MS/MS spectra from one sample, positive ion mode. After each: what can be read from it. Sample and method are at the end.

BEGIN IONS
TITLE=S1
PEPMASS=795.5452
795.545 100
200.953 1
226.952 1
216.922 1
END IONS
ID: Tentative composition C39H80NaO14+. This ion alone may not settle the call. RT 458 s.

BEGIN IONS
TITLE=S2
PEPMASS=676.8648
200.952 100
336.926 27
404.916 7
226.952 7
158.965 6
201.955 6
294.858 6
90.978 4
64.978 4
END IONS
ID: Likely inorganic or metal-containing ion. (p = 0.80). RT 559 s.

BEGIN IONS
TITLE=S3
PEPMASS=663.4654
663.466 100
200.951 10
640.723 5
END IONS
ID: Composition C33H68NaO11+; not identified further. This ion alone may not settle the call. RT 465 s.

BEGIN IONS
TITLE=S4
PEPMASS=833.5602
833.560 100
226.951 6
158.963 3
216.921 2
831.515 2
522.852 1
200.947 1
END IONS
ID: Tentative composition C42H82NaO14+. This ion alone may not settle the call. RT 499 s.

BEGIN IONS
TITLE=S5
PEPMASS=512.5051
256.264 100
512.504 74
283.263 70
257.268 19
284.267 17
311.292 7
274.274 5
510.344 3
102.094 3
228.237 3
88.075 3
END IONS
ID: Composition C32H66NO3+; not identified further. A better scan would help confirm this. (p = 0.93). RT 544 s.
Assigned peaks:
  m/z 512.504 C32H66NO3+ precursor
  m/z 283.263 C18H35O2+
  m/z 274.274 C16H36NO2+
  m/z 256.264 C16H34NO+

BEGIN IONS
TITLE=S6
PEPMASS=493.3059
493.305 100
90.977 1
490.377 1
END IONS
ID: Tentative composition C30H41N2O4+. A better scan would help confirm this. RT 474 s.

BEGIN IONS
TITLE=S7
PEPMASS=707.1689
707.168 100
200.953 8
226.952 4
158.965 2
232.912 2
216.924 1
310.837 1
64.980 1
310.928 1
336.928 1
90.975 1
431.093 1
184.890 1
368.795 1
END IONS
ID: Likely siloxane background ion. A better scan would help confirm this. (p = 0.93). RT 562 s.

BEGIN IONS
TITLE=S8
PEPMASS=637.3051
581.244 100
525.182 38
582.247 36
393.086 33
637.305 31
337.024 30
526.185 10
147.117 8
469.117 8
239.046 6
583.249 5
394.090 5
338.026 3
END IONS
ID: Tentative composition C33H51O8P2+. (p = 0.58). RT 491 s.
Assigned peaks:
  m/z 637.305 C33H51O8P2+ precursor
  m/z 581.244 C29H43O8P2+ (loss of C4H8)
  m/z 469.117 C21H27O8P2+
  m/z 393.086 C15H23O8P2+
  m/z 337.024 C11H15O8P2+
  m/z 239.046 C11H12O4P+
  m/z 147.117 C11H15+
Candidates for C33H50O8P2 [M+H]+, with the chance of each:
  CC(C)(C)c1ccc(OP2(=O)OCC3(CO2)COP(=O)(Oc2ccc(C(C)(C)C)cc2C(C)(C)C)OC3)c(C(C)(C)C)c1 0.47
  not listed 0.53

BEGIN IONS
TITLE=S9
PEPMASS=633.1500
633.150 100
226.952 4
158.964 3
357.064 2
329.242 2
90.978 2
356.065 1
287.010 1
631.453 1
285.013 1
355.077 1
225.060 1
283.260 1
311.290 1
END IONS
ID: Tentative composition C33H31Cl2N4O3S+. A better scan would help confirm this. (p = 0.68). RT 534 s.
Assigned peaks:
  m/z 633.150 C33H31Cl2N4O3S+ precursor
  m/z 285.013 C16H10ClOS+
  m/z 225.060 C14H11NS+•
  m/z 158.964 C6H3Cl2N+•
Candidates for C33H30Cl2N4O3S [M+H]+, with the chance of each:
  Cc1cc(C)c(C2C(C#N)=C(N)N(c3ccc(Cl)c([N+](=O)[O-])c3)C3=C2C(=O)CC(C)(C)C3)cc1CSc1ccc(Cl)cc1 0.08
  Cc1cc(CSc2ccc(Cl)cc2)c(C)c(C2C(C#N)=C(N)N(c3cc([N+](=O)[O-])ccc3Cl)C3=C2C(=O)CC(C)(C)C3)c1 0.04
  Cc1cc(C)c(C2C(C#N)=C(N)N(c3cc([N+](=O)[O-])ccc3Cl)C3=C2C(=O)CC(C)(C)C3)cc1CSc1ccc(Cl)cc1 0.04
  Cc1cc(C)c(C2C(C#N)=C(N)N(c3ccc(Cl)cc3[N+](=O)[O-])C3=C2C(=O)CC(C)(C)C3)cc1CSc1ccc(Cl)cc1 0.03
  Cc1cc(CSc2ccc(Cl)cc2)c(C)c(C2C(C#N)=C(N)N(c3ccc(Cl)c([N+](=O)[O-])c3)C3=C2C(=O)CC(C)(C)C3)c1 0.03
  not listed 0.78

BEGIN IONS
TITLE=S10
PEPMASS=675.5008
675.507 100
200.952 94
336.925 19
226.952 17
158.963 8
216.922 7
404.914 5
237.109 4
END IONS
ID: Likely inorganic or metal-containing ion. (p = 0.80). RT 542 s.

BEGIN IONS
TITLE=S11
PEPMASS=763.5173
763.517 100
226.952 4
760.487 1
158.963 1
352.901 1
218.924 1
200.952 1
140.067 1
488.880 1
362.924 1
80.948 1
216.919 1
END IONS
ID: Tentative composition C38H76NaO13+. A better scan would help confirm this. RT 493 s.

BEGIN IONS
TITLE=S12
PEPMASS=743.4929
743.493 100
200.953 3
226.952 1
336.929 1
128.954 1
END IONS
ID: Composition C38H72NaO12+; not identified further. This ion alone may not settle the call. RT 480 s.

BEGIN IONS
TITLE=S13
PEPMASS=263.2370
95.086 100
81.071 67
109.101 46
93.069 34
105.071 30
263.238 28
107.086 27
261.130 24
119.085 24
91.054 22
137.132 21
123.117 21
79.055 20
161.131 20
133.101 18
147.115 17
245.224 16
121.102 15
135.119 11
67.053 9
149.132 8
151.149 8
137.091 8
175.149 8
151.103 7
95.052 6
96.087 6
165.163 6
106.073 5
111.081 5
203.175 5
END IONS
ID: Composition C18H31O+; not identified further. Likely class: Fatty Acyls. (p = 1.00). RT 449 s.
Assigned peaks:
  m/z 263.238 C18H31O+ precursor
  m/z 165.163 C12H21+ (loss of C6H10O)
  m/z 149.132 C11H17+
  m/z 137.132 C10H17+
  m/z 133.101 C10H13+
  m/z 123.117 C9H15+
  m/z 121.102 C9H13+
  m/z 119.085 C9H11+
  m/z 111.081 C7H11O+
  m/z 109.101 C8H13+
  m/z 107.086 C8H11+
  m/z 95.086 C7H11+
  m/z 93.069 C7H9+
  m/z 91.054 C7H7+
  m/z 79.055 C6H7+
  m/z 67.053 C5H7+

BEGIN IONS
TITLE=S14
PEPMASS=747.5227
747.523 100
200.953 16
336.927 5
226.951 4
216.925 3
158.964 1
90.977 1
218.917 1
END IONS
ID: Tentative composition C38H76NaO12+. A better scan would help confirm this. RT 529 s.

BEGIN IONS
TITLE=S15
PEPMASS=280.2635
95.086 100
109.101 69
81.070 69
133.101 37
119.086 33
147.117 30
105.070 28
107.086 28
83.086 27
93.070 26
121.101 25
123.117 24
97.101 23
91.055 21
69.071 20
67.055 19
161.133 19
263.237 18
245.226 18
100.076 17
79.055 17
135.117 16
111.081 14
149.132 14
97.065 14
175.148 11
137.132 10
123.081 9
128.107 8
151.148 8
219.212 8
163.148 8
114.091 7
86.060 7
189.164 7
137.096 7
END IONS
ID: A weak lead: FA 18:2 amide, C18H33NO, [M+H]+. (p = 0.56). RT 449 s.
Assigned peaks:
  m/z 263.237 C18H31O+ (loss of NH3)
  m/z 245.226 C18H29+ (loss of H2O + NH3)
  m/z 163.148 C12H19+
  m/z 151.148 C11H19+
  m/z 149.132 C11H17+
  m/z 147.117 C11H15+
  m/z 137.132 C10H17+
  m/z 137.096 C9H13O+
  m/z 135.117 C10H15+
  m/z 133.101 C10H13+
  m/z 128.107 C7H14NO+
  m/z 123.117 C9H15+
  m/z 123.081 C8H11O+
  m/z 121.101 C9H13+
  m/z 119.086 C9H11+
  m/z 114.091 C6H12NO+
  m/z 111.081 C7H11O+
  m/z 109.101 C8H13+
  m/z 107.086 C8H11+
  m/z 105.070 C8H9+
  m/z 100.076 C5H10NO+
  m/z 97.101 C7H13+
  m/z 97.065 C6H9O+
  m/z 95.086 C7H11+
  m/z 93.070 C7H9+
  m/z 91.055 C7H7+
  m/z 86.060 C4H8NO+
  m/z 83.086 C6H11+
  m/z 81.070 C6H9+
  m/z 79.055 C6H7+
  m/z 69.071 C5H9+
  m/z 67.055 C5H7+

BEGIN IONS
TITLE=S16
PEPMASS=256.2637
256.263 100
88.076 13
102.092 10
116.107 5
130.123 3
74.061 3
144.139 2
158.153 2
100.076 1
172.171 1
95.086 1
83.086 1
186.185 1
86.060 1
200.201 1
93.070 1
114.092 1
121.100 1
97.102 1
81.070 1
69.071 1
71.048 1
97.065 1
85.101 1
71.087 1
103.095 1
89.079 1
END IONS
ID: [M+H]+ of C16H33NO; probably Palmitamide, CCCCCCCCCCCCCCCC(N)=O or a near isomer. Likely class: Fatty Acyls. (p = 0.75). RT 468 s.
Assigned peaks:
  m/z 256.263 C16H34NO+ precursor
  m/z 200.201 C12H26NO+ (loss of C4H8)
  m/z 186.185 C11H24NO+ (loss of C5H10)
  m/z 158.153 C9H20NO+ (loss of C7H14)
  m/z 144.139 C8H18NO+
  m/z 130.123 C7H16NO+
  m/z 116.107 C6H14NO+
  m/z 102.092 C5H12NO+
  m/z 100.076 C5H10NO+
  m/z 97.102 C7H13+
  m/z 97.065 C6H9O+
  m/z 95.086 C7H11+
  m/z 93.070 C7H9+
  m/z 88.076 C4H10NO+
  m/z 86.060 C4H8NO+
  m/z 85.101 C6H13+
  m/z 83.086 C6H11+
  m/z 81.070 C6H9+
  m/z 74.061 C3H8NO+
  m/z 71.048 C4H7O+
Candidates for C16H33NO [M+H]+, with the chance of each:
  Palmitamide, CCCCCCCCCCCCCCCC(N)=O 0.75
  not listed 0.25

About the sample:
Source given for the study: Marine Sediment
Instrument: impact
Extract: 50% methanol
Material: marine reef sediment
Method: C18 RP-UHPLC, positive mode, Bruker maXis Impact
Study: SEED Sediment Samples Dec 2018
Keywords: Marine Sediment, Reef, Soil
